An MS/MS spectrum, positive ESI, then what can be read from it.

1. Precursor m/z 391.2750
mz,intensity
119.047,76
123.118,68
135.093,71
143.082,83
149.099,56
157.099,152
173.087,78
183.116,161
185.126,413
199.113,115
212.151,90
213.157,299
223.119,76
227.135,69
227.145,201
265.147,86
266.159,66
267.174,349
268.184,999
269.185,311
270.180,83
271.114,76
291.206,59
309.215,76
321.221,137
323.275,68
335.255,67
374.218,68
Best ion formula, uncertain: C26H35N2O+. RT 7.0 min.

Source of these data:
MS platform: Xevo TQ MS
Run type: blank
Dataset: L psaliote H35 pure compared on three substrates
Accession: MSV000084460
